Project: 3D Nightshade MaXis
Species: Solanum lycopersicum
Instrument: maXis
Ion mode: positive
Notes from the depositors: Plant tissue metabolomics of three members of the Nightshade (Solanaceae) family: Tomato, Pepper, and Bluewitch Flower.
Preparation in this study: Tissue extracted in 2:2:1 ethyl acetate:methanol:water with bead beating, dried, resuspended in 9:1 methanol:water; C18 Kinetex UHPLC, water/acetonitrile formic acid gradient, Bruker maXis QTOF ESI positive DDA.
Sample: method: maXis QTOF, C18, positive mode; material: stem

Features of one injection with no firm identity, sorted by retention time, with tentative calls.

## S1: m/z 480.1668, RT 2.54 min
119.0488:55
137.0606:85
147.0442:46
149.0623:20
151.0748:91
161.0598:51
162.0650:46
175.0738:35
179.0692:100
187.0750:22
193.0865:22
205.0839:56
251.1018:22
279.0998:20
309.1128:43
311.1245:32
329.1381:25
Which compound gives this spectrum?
C23H30NO8S+; most likely C23H29NO8S as [M+H]+. No structure assigned.
Candidates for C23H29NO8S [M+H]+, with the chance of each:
  COc1cc(C(SCC(N)C(=O)O)C(CO)Oc2ccc(C=CCO)cc2OC)ccc1O (in silico), p=0.16
  not listed, p=0.84
Peak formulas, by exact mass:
  119.0488: C8H7O+
  137.0606: C8H9O2+
  147.0442: C9H7O2+
  149.0623: C6H13O2S+
  151.0748: C9H11O2+
  161.0598: C10H9O2+
  179.0692: C10H11O3+
  187.0750: C12H11O2+
  193.0865: C11H13O3+
  279.0998: C18H15O3+
  309.1128: C19H17O4+
  329.1381: C19H21O5+

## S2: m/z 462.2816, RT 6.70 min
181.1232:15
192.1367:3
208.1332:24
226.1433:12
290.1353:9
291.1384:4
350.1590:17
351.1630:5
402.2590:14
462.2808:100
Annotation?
Ion formula probably C24H41NNaO6+.
Peak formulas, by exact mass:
  181.1232: C11H17O2+
  208.1332: C12H18NO2+
  290.1353: C14H21NNaO4+
  350.1590: C16H25NNaO6+
  402.2590: C22H37NNaO4+ loss of C2H4O2
  462.2808: precursor

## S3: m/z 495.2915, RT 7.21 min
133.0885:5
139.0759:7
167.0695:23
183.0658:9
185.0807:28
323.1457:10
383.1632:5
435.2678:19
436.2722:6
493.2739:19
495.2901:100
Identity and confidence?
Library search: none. Candidate ion formulas, none certain: C22H43N2O10+, score 0.20.

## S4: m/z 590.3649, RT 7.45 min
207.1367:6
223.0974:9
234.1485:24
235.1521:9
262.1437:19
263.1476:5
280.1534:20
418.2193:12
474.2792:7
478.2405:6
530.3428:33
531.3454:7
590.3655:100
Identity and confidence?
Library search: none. Candidate ion formulas, none certain: C26H57NO11P+, score 0.37; C31H53NNaO8+, score 0.19. Neutral losses: C2H4O2 to 530.3428.

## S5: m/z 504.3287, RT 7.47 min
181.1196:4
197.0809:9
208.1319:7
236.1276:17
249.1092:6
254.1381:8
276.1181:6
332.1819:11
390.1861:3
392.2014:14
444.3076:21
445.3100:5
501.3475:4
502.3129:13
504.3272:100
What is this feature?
C27H47NNaO6+; most likely C27H47NO6 as [M+Na]+. No structure assigned.
Peak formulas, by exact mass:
  181.1196: C9H18NaO2+
  197.0809: C10H13O4+
  249.1092: C12H18NaO4+
  332.1819: C17H27NNaO4+
  390.1861: C19H29NNaO6+
  392.2014: C19H31NNaO6+
  444.3076: C25H43NNaO4+ loss of C2H4O2
  504.3272: precursor

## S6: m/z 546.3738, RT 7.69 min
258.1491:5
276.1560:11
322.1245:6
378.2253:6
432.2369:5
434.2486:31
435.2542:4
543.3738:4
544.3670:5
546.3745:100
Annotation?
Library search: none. Candidate ion formulas, none certain: C27H52N3O8+, score 0.09.

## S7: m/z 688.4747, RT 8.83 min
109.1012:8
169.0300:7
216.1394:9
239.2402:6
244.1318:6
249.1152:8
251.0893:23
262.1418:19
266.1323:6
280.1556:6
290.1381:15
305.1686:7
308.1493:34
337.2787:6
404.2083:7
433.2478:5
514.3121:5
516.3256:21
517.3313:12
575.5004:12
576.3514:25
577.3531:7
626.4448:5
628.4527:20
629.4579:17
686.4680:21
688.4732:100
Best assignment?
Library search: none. No formula scored well. Neutral losses: C2H4O2 to 628.4527. Low-mass fragments fit 109.1012 C8H13+.
